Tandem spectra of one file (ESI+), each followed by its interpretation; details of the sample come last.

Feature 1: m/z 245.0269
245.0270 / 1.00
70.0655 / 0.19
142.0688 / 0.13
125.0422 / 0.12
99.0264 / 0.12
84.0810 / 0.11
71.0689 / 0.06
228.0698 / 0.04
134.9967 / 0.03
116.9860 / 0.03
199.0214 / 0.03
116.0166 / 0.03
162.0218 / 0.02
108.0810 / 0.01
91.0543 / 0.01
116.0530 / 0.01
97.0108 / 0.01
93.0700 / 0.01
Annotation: Neutral losses: CH2O2 to 199.0214. Small ions: 91.0543 C7H7+. Eluted at 232 s.

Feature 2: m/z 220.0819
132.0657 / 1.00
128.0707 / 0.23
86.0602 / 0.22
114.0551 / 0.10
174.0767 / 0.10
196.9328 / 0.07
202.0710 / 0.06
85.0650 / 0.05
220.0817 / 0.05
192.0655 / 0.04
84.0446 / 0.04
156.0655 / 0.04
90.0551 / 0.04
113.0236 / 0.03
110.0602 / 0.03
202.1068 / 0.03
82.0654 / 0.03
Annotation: [M+H]+ of C8H13NO6, probably 2-(1-carboxyethylamino)pentanedioic acid, CC(NC(CCC(=O)O)C(=O)O)C(=O)O. Class: Carboxylic acids and derivatives. Confidence 0.76. Eluted at 248 s.
Annotated peaks: 220.0817 C8H14NO6+ precursor | 202.0710 C8H12NO5+ (loss of H2O) | 174.0767 C7H12NO4+ (loss of CH2O2) | 132.0657 C5H10NO3+ (loss of C3H4O3) | 128.0707 C6H10NO2+ (loss of C2H4O4) | 114.0551 C5H8NO2+ | 86.0602 C4H8NO+ | 85.0650 C5H9O+
Possible structures for C8H13NO6 [M+H]+ (probability): 2-(1-carboxyethylamino)pentanedioic acid, CC(NC(CCC(=O)O)C(=O)O)C(=O)O 76% | 2-(1-carboxypropan-2-ylamino)butanedioic acid, CC(CC(=O)O)NC(CC(=O)O)C(=O)O 4% | something else 20%

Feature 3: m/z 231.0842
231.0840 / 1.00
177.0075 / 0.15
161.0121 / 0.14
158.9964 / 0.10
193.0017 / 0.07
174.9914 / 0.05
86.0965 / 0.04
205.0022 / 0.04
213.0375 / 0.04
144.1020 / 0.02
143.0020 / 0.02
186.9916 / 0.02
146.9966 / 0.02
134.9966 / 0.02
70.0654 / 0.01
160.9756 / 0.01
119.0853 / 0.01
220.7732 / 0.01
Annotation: Small ions: 119.0853 C9H11+, 70.0654 C4H8N+. Eluted at 236 s.

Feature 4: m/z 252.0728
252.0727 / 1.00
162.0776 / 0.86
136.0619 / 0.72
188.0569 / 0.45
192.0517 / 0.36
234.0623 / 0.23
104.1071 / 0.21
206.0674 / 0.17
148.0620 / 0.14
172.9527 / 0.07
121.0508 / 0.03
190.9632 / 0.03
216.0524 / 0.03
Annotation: [M+H]+ of C9H9N5O4; best candidate, uncertain: 2-(9H-purin-6-ylamino)butanedioic acid, O=C(O)CC(Nc1ncnc2[nH]cnc12)C(=O)O. Confidence 0.59. Eluted at 267 s.
Annotated peaks: 252.0727 C9H10N5O4+ precursor | 234.0623 C9H8N5O3+ (loss of H2O) | 206.0674 C8H8N5O2+ (loss of CH2O2) | 192.0517 C7H6N5O2+ (loss of C2H4O2) | 188.0569 C8H6N5O+ (loss of CH2O2 + H2O) | 162.0776 C7H8N5+ (loss of C2H2O4) | 148.0620 C6H6N5+ | 136.0619 C5H6N5+
Possible structures for C9H9N5O4 [M+H]+ (probability): 2-(9H-purin-6-ylamino)butanedioic acid, O=C(O)CC(Nc1ncnc2[nH]cnc12)C(=O)O 59% | something else 41%

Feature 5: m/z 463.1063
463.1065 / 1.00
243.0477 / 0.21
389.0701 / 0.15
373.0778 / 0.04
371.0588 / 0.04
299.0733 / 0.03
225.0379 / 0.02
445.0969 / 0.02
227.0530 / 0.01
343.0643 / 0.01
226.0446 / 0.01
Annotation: Tentative composition C16H24NaO14+. Confidence 0.81. Eluted at 234 s.
Annotated peaks: 463.1065 C16H24NaO14+ precursor | 445.0969 C16H22NaO13+ (loss of H2O) | 373.0778 C15H17O11+ (loss of CH7NaO3) | 371.0588 C13H16NaO11+ (loss of C3H8O3) | 299.0733 C11H16NaO8+ | 243.0477 C8H12NaO7+ | 227.0530 C8H12NaO6+ | 225.0379 C8H10NaO6+

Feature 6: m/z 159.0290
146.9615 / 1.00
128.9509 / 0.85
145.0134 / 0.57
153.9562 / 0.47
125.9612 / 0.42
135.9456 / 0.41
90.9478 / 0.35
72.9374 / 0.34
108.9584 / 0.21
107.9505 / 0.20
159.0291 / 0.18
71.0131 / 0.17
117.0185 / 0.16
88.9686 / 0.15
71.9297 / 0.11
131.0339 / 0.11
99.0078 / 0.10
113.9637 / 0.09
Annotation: Tentative composition C6H7O5+. Some main peaks are unassigned, so the spectrum may be mixed. Eluted at 236 s.

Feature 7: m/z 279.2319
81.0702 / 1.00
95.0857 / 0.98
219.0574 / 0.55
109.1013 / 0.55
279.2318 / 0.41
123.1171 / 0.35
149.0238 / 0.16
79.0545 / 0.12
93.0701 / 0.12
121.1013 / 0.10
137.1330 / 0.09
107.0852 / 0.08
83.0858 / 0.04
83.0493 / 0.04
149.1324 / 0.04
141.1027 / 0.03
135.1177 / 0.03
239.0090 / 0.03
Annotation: Ion formula C18H31O2+; adduct and structure open. Confidence 1.00. Eluted at 230 s.
Annotated peaks: 279.2318 C18H31O2+ precursor | 137.1330 C10H17+ | 123.1171 C9H15+ | 121.1013 C9H13+ | 109.1013 C8H13+ | 107.0852 C8H11+ | 95.0857 C7H11+ | 93.0701 C7H9+ | 83.0858 C6H11+ | 81.0702 C6H9+ | 79.0545 C6H7+

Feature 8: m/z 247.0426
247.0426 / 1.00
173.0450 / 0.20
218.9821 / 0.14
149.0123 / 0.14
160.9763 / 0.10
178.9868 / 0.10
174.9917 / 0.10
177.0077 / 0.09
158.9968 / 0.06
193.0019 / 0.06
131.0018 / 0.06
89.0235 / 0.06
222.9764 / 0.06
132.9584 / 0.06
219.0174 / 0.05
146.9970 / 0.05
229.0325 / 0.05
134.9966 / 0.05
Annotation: Neutral losses: H2O to 229.0325. Small ions: 89.0235 C3H5O3+. Eluted at 227 s.

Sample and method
Study organism: Solanum lycopersicum
Mass spectrometer: Q Exactive
Method: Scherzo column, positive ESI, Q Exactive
Material: soil
Extract: methanol-water (1:1)
Study: Tomato Endophyte Positive Mode
